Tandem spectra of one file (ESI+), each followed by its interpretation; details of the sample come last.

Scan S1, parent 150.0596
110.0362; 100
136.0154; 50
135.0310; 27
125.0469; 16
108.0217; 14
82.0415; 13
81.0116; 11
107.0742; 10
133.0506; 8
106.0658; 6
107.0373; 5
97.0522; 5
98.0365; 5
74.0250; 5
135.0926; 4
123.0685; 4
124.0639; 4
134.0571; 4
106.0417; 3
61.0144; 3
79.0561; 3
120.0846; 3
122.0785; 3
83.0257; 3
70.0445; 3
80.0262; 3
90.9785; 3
Best ion formula, uncertain: C5H12NO2S+. Much of the strong signal is not assigned to this ion. tR 20 s.

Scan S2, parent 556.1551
136.0631; 100 <C5H6N5+>
295.1522; 12
81.0353; 11 <C5H5O+>
309.1663; 10
137.0627; 7
325.1666; 7
311.1449; 7
311.1870; 6
269.1338; 6 <C14H22O3P+>
127.0515; 6 <C5H7N2O2+>
267.1273; 6
115.0808; 6
251.1273; 5
309.1288; 5
253.1064; 5
283.1518; 5
324.1445; 5
297.1306; 4
Likely formula C20H26N7O10P ([M+H]+, ion C20H27N7O10P+). tR 54 s.
Structure candidates for C20H26N7O10P [M+H]+, most likely first: Cc1cn(C2CC(OP(=O)(O)OCC3OC(n4cnc5c(N)ncnc54)CC3O)C(CO)O2)c(=O)[nH]c1=O 40%; Cc1cn(C2CC(O)C(COP(=O)(O)OC3CC(n4cnc5c(N)ncnc54)OC3CO)O2)c(=O)[nH]c1=O 6%; Cc1cn(C2CC(O)C(COP(=O)(O)OC3CC(n4cnc5cnc(N)nc54)OC3CO)O2)c(=O)[nH]c1=O 3%; not listed 51%

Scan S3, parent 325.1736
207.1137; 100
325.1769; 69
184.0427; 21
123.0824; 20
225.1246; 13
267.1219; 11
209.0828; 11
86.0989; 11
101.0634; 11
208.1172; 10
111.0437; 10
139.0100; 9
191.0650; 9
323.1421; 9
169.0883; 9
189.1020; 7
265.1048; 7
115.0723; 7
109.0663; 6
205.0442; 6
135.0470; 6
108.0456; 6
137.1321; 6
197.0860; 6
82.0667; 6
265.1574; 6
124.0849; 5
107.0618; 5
Fragments with one fitting formula: 109.0663 C7H9O+, 82.0667 C5H8N+. tR 154 s.

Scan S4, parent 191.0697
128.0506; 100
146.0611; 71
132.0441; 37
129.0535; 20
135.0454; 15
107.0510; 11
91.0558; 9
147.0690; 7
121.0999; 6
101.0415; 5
Fragments with one fitting formula: 128.0506 C9H6N+, 107.0510 C7H7O+, 91.0558 C7H7+. tR 174 s.

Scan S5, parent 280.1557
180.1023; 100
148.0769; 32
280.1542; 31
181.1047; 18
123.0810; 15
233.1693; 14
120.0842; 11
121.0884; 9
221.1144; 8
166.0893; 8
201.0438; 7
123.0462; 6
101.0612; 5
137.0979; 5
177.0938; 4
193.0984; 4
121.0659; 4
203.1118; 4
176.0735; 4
Tentative formulas, best first: C15H22NO4+, score 0.62. Assuming C15H22NO4+: main product ions: 180.1023 C10H14NO2+, 148.0769 C9H10NO+, 137.0979 C9H13O+, 121.0659 C8H9O+, 101.0612 C5H9O2+. tR 183 s.

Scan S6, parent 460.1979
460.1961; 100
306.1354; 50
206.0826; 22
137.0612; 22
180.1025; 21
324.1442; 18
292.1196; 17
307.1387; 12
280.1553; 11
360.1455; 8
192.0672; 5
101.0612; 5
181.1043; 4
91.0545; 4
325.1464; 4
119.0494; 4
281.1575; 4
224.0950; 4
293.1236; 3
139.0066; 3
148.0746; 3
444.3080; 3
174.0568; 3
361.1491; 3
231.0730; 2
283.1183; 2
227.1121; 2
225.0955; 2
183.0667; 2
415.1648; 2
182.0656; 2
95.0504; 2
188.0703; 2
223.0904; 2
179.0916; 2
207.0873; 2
Fragments with one fitting formula: 101.0612 C5H9O2+, 91.0545 C7H7+. tR 229 s.

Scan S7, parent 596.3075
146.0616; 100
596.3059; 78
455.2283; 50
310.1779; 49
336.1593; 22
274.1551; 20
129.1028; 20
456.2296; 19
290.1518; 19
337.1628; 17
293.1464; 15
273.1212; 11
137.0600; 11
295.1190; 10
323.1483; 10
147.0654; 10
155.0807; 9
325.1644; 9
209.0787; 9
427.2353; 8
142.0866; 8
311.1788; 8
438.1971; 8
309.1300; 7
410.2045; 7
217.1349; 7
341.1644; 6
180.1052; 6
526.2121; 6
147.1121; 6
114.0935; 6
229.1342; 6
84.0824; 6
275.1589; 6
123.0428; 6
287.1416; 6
Fragments with one fitting formula: 114.0935 C6H12NO+, 84.0824 C5H10N+. tR 263 s.

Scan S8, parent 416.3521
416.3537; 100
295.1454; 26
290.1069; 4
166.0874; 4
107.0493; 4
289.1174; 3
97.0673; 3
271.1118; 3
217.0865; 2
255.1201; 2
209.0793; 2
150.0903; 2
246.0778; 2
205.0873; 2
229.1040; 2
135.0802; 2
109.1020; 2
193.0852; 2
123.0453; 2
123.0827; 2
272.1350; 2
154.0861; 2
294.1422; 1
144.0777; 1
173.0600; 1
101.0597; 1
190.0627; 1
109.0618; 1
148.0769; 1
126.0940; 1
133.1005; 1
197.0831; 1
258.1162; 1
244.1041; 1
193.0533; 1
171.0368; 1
Ion formula C27H46NO2+; adduct and structure open. A better scan would help confirm this. tR 277 s.

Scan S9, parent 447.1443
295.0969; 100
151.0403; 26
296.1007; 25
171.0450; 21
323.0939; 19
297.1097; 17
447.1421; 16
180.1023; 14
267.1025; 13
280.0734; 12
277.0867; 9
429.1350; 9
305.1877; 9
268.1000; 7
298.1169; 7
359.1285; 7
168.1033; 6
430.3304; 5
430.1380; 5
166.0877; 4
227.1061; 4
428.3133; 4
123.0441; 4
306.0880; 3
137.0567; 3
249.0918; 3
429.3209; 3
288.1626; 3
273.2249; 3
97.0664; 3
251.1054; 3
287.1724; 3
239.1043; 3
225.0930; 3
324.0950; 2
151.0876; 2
Tentative formulas, best first: C18H27N2O9S+, score 0.41. tR 301 s.

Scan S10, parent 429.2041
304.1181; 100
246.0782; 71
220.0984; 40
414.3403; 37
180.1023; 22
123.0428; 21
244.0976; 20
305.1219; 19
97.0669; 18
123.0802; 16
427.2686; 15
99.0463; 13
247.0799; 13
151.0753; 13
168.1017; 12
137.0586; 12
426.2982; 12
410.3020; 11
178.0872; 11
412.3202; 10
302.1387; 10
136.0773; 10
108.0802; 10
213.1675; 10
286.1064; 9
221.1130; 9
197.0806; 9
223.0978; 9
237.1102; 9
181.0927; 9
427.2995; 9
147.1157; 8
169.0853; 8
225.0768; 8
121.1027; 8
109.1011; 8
Fragments with one fitting formula: 136.0773 C8H10NO+. tR 303 s.

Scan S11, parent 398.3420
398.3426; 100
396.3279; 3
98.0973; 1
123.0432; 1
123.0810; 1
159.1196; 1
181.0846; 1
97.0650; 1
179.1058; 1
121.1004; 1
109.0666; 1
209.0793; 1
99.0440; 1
Likely formula C27H43NO ([M+H]+, ion C27H44NO+). tR 333 s.

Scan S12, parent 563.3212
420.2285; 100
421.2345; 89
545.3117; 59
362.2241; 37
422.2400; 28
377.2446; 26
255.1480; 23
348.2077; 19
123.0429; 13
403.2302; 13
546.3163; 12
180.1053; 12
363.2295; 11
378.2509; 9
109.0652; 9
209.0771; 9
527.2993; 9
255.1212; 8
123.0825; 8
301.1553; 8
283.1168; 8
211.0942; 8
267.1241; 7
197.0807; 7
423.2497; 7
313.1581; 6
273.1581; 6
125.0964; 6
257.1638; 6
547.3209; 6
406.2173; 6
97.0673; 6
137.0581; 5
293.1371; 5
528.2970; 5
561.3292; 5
Mass differences fit H2O to 545.3117. tR 347 s.

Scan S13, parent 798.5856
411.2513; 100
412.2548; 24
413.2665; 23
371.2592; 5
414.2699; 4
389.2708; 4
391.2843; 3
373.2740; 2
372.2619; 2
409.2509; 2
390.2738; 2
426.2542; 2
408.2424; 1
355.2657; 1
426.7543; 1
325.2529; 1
Best ion formula, uncertain: C48H80NO8+. This ion alone may not settle the call. tR 372 s.

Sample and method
Study organism: Homo sapiens
Instrument: maXis
Preparation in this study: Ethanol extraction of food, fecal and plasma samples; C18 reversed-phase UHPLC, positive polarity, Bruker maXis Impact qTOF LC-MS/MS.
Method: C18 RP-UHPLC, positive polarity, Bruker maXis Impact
Extract: ethanol
Project: CIAO C18-LC-MS/MS Positive Polarity
